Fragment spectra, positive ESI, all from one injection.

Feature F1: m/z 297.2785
81.069/703 [C6H9+] 90.091/371 95.084/743 [C7H11+] 97.101/426 [C7H13+] 109.097/560 121.101/673 [C9H13+] 123.115/688 [C9H15+] 135.115/381 [C10H15+] 233.223/802 [C17H29+ (C2H8O2 lost)] 251.234/391 [C17H31O+ (C2H6O lost)] 261.221/277 261.254/1000 279.231/391 297.276/500 [C19H37O2+ precursor]
ID: Composition C19H37O2+; not identified further. Estimated probability 0.99. Retention time: 6.5 min.

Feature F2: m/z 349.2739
85.064/38 [C5H9O+] 119.084/38 [C9H11+] 123.079/104 [C8H11O+] 124.086/28 135.079/52 [C9H11O+] 151.113/50 179.141/404 [C12H19O+] 180.142/46 289.251/33 [C20H33O+ (C2H4O2 lost)] 293.211/176 [C18H29O3+ (C4H8 lost)] 294.215/42 307.227/34 317.202/28 349.273/1000 [C22H37O3+ precursor]
ID: Best ion formula, uncertain: C22H37O3+. Estimated probability 0.83. Retention time: 6.5 min.
Possible structures for C22H36O3 [M+H]+ (probability): 12,15-Epoxy-13,14-dimethyleicosa-10,12,14-trienoic acid, CCCCCc1oc(C=CCCCCCCCCC(=O)O)c(C)c1C: 0.06; CCCC=Cc1oc(CCCCCCCCCCC(=O)O)c(C)c1C: 0.05; something else: 0.89

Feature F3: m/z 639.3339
257.225/77 [C19H29+] 321.236/50 [C18H34NaO3+] 323.258/43 [C20H35O3+] 337.271/50 399.247/75 [C23H36NaO4+] 459.273/74 460.269/44 519.293/143 [C29H43O8+] 520.300/48 577.337/76 579.316/306 [C31H47O10+ (H5NaO2 lost)] 580.318/139 637.356/206 639.335/1000 [C31H52NaO12+ precursor]
ID: Best ion formula, uncertain: C31H52NaO12+. A better scan would help confirm this. Estimated probability 0.79. Retention time: 6.5 min.

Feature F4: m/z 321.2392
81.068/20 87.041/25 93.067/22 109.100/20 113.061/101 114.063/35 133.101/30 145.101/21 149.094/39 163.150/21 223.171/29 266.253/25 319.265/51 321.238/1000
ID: Best ion formula, uncertain: C18H34NaO3+. A better scan would help confirm this. Retention time: 6.5 min.

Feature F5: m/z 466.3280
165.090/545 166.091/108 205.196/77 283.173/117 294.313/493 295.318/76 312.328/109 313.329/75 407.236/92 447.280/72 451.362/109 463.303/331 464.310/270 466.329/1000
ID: Composition C23H49NO6P+; not identified further. A better scan would help confirm this. Retention time: 6.5 min.

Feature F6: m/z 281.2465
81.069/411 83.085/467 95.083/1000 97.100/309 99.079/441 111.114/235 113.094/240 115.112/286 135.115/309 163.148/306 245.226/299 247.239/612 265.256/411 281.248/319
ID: Composition C18H33O2+; not identified further. Retention time: 6.5 min.

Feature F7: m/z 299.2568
81.070/83 [C6H9+] 83.084/246 [C6H11+] 97.101/156 [C7H13+] 99.080/235 [C6H11O+] 109.100/78 [C8H13+] 111.117/69 [C8H15+] 135.117/66 [C10H15+] 137.136/74 165.128/69 253.252/78 [C17H33O+ (CH2O2 lost)] 263.237/127 264.242/73 281.248/319 299.256/1000 [C18H35O3+ precursor]
ID: Likely formula C18H34O3 ([M+H]+, ion C18H35O3+). Estimated probability 0.83. Retention time: 6.5 min.

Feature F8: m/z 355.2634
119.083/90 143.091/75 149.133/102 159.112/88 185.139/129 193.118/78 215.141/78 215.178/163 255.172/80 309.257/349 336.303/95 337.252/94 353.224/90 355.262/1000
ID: Best ion formula, uncertain: C24H35O2+. Retention time: 6.5 min.

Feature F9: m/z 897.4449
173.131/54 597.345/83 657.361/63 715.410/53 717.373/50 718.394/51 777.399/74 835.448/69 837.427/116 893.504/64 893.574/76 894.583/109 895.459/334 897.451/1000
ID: Low-mass fragments fit 173.131 C13H17+. No confident formula. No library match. Retention time: 6.6 min.

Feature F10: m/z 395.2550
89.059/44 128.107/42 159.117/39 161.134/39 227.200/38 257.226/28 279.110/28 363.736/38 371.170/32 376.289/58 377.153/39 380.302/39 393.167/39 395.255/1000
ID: Composition C24H36NaO3+; not identified further. This ion alone may not settle the call. Retention time: 6.6 min.

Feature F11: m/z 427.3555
103.042/45 123.119/82 137.097/76 137.133/90 163.075/78 [C10H11O2+] 163.146/48 165.090/1000 [C10H13O2+] 166.093/164 175.074/46 [C11H11O2+] 177.162/54 [C13H21+] 205.119/72 324.326/256 325.327/137 427.357/254 [C29H47O2+ precursor]
ID: Likely formula C29H46O2 ([M+H]+, ion C29H47O2+). Likely class: Prenol lipids. Estimated probability 0.83. Retention time: 6.6 min.
Possible structures for C29H46O2 [M+H]+ (probability): CC(C)=CCCC(C)=CCCC(C)CCCC1(C)CCc2c(C)c(O)c(C)c(C)c2O1: 0.21; C=CC(C(C)CCC=C(C)CCCC(C)C)C1(C)CCc2c(C)c(O)c(C)c(C)c2O1: 0.05; something else: 0.74

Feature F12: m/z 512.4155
89.059/232 [C4H9O2+] 104.106/111 133.085/302 [C6H13O3+] 165.088/70 221.139/70 227.203/58 245.046/114 257.250/152 327.194/130 495.384/1000 [C26H55O8+ (NH3 lost)] 496.395/106 509.300/96 510.393/125 512.416/299 [C26H58NO8+ precursor]
ID: [M+NH4]+ of C26H54O8; a weak lead is Dodecylheptaglycol, CCCCCCCCCCCCOCCOCCOCCOCCOCCOCCOCCO or something close to it. A better scan would help confirm this. Estimated probability 0.61. Retention time: 6.6 min.
Possible structures for C26H54O8 [M+NH4]+ (probability): Dodecylheptaglycol, CCCCCCCCCCCCOCCOCCOCCOCCOCCOCCOCCO: 0.61; something else: 0.39

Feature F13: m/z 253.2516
81.069/132 [C6H9+] 95.082/81 97.101/47 [C7H13+] 99.077/58 109.100/126 [C8H13+] 123.114/128 137.135/49 141.126/573 [C9H17O+] 142.133/40 151.147/48 [C11H19+] 170.159/43 235.241/97 [C17H31+ (H2O lost)] 236.243/40 253.252/1000 [C17H33O+ precursor]
ID: Composition C17H33O+; not identified further. A better scan would help confirm this. Estimated probability 0.94. Retention time: 6.6 min.
Possible structures for C17H32O [M+H]+ (probability): 4-(4-pentylcyclohexyl)cyclohexan-1-ol, CCCCCC1CCC(C2CCC(O)CC2)CC1: 0.14; something else: 0.86

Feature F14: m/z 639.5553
95.085/62 [C7H11+] 97.100/42 [C7H13+] 121.100/53 [C9H13+] 141.126/43 [C9H17O+] 253.250/53 [C17H33O+] 281.245/148 [C18H33O2+] 282.249/56 287.271/58 [C21H35+] 299.258/1000 [C18H35O3+] 300.260/191 305.282/60 [C21H37O+] 323.291/211 [C21H39O2+] 343.222/178 637.352/100
ID: Best ion formula, uncertain: C39H75O6+. Retention time: 6.6 min.

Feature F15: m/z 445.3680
109.099/15 112.119/11 119.085/14 137.095/34 165.090/1000 [C10H13O2+] 166.093/118 167.101/27 179.109/14 275.273/15 293.284/39 375.988/13 427.350/23 443.336/123 445.362/63 [C29H49O3+ precursor]
ID: Likely formula C29H48O3 ([M+H]+, ion C29H49O3+). Estimated probability 0.90. Retention time: 6.6 min.
Possible structures for C29H48O3 [M+H]+ (probability): Cc1c(C)c2c(c(C)c1O)CCC(C)(CCCC(C)CCCC(C)CCCC(C)C=O)O2 (in silico): 0.09; Cc1c(C)c2c(c(C)c1O)CCC(C)(CCCC(C)CCCC(C)CCCC1(C)CO1)O2 (in silico): 0.04; Cc1c(C)c2c(c(C)c1O)CC(=O)C(C)(CCCC(C)CCCC(C)CCCC(C)C)O2: 0.03; something else: 0.84

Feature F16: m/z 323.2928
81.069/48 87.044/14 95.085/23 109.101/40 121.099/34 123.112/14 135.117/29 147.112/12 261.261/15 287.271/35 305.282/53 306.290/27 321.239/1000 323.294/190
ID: Composition C21H39O2+; not identified further. A better scan would help confirm this. Much of the strong signal is not assigned to this ion. Retention time: 6.7 min.

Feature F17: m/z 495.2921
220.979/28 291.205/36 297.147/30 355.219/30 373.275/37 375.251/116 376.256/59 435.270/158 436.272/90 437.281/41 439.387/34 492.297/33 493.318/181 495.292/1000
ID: Best ion formula, uncertain: C25H44NaO8+. Retention time: 6.7 min.

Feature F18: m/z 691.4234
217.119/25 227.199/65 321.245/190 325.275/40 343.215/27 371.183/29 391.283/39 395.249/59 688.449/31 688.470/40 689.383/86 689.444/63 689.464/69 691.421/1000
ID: Best ion formula, uncertain: C33H64NaO13+. This ion alone may not settle the call. Retention time: 6.7 min.

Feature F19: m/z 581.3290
117.056/45 133.089/75 147.115/79 [C11H15+] 227.199/558 [C14H27O2+] 255.228/116 [C16H31O2+] 325.273/102 [C20H37O3+] 401.268/239 [C25H37O4+] 459.312/66 461.286/104 [C27H41O6+] 521.308/358 [C29H45O8+ (C2H4O2 lost)] 522.314/129 578.339/47 579.348/184 581.325/1000 [C31H49O10+ precursor]
ID: Best ion formula, uncertain: C31H49O10+. A better scan would help confirm this. Estimated probability 0.67. Retention time: 6.7 min.

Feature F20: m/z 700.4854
87.044/125 [C4H7O2+] 119.085/62 [C9H11+] 133.085/158 [C6H13O3+] 227.200/1000 [C14H27O2+] 228.203/196 283.241/60 [C21H31+] 343.222/56 [C22H31O3+] 401.305/61 457.334/52 643.379/51 697.376/183 697.424/136 698.398/159 700.482/529 [C34H70NO13+ precursor]
ID: [M+NH4]+ of C34H66O13; a weak lead is CCCCCCCCCCCC(=O)OCCOCCOCCOCCOCCOCCOCCOCCOCCOCCOC(C)=O or something close to it. A better scan would help confirm this. Estimated probability 0.69. Retention time: 6.7 min.
Possible structures for C34H66O13 [M+NH4]+ (probability): CCCCCCCCCCCC(=O)OCCOCCOCCOCCOCCOCCOCCOCCOCCOCCOC(C)=O: 0.69; CCCCCCCCCCCC(=O)OCCOCCOCCOCCOCCOCCOCCOCCOCCOCCC(=O)OC: 0.03; something else: 0.28

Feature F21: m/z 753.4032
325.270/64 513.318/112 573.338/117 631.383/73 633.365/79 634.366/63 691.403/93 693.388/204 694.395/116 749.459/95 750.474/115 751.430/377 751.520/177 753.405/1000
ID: Precursor loses C6H12O6 to 573.338. No confident formula. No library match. Retention time: 6.7 min.

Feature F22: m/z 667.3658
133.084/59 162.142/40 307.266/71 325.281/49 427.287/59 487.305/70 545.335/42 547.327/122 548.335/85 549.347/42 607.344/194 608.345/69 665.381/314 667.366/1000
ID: Precursor loses C2H4O2 to 607.344. No confident formula. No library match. Retention time: 6.7 min.

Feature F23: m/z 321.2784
79.053/35 [C6H7+] 81.030/41 81.069/29 [C6H9+] 85.026/28 87.043/53 [C4H7O2+] 93.069/48 [C7H9+] 95.084/58 [C7H11+] 97.102/47 [C7H13+] 105.067/28 109.101/39 [C8H13+] 113.056/34 123.116/30 [C9H15+] 319.222/39 321.278/1000 [C21H37O2+ precursor]
ID: A weak lead: FA 21:3, C21H36O2, [M+H]+. Estimated probability 0.52. Retention time: 6.7 min.

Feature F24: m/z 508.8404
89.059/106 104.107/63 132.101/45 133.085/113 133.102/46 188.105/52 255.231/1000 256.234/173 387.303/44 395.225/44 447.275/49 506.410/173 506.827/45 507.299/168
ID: Low-mass fragments fit 104.107 C5H14NO+, 89.059 C4H9O2+. No confident formula. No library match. Retention time: 6.7 min.

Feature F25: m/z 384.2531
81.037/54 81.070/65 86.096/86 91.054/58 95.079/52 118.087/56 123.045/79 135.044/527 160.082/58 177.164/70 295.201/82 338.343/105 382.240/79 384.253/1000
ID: Composition C24H34NO3+; not identified further. A better scan would help confirm this. Retention time: 6.7 min.

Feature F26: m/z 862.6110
87.043/10 89.059/45 [C4H9O2+] 133.086/80 177.111/28 255.231/1000 [C16H31O2+] 256.234/140 257.234/28 299.258/14 639.367/14 845.586/20 846.589/14 859.501/18 862.612/450 [C42H88NO16+ precursor]
ID: Likely CCCCCCCCCCCCCC(=O)OCCOCCOCCOCCOCCOCCOCCOCCOCCOCCOCCOCCOCCOCCO or a close isomer (C42H84O16, [M+NH4]+). Estimated probability 0.78. Retention time: 6.8 min.
Possible structures for C42H84O16 [M+NH4]+ (probability): CCCCCCCCCCCCCC(=O)OCCOCCOCCOCCOCCOCCOCCOCCOCCOCCOCCOCCOCCOCCO: 0.78; something else: 0.22

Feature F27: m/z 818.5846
89.059/73 [C4H9O2+] 133.086/81 [C6H13O3+] 177.111/37 221.137/10 255.231/1000 [C16H31O2+] 256.235/154 257.237/10 299.257/13 387.306/11 595.334/17 801.559/58 802.560/23 815.477/16 818.584/932 [C40H84NO15+ precursor]
ID: Likely CCCCCCCCCCCCCC(=O)OCCOCCOCCOCCOCCOCCOCCOCCOCCOCCOCCOCCOCCO or a close isomer (C40H80O15, [M+NH4]+). Estimated probability 0.78. Retention time: 6.8 min.
Possible structures for C40H80O15 [M+NH4]+ (probability): CCCCCCCCCCCCCC(=O)OCCOCCOCCOCCOCCOCCOCCOCCOCCOCCOCCOCCOCCO: 0.78; something else: 0.22

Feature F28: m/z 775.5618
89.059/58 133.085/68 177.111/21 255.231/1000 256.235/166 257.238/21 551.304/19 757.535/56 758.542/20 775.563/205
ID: Best ion formula, uncertain: C39H81O14+. What was isolated is the M+2 isotope of that ion. Estimated probability 0.58. Retention time: 6.8 min.

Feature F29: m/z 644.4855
89.059/46 133.085/51 177.112/25 255.231/1000 [C16H31O2+] 256.235/202 257.238/19 419.225/15 625.453/134 626.458/51 627.461/11 642.480/530 644.488/42 [C34H71KNO7+ precursor]
ID: Best ion formula, uncertain: C34H71KNO7+. This ion alone may not settle the call. Estimated probability 0.73. Retention time: 6.9 min.

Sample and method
Source: Homo sapiens
Acquired on: maXis
Study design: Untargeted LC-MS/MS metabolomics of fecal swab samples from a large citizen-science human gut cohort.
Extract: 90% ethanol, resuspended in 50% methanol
Material: feces
Dataset: AmericanGut3K dataset
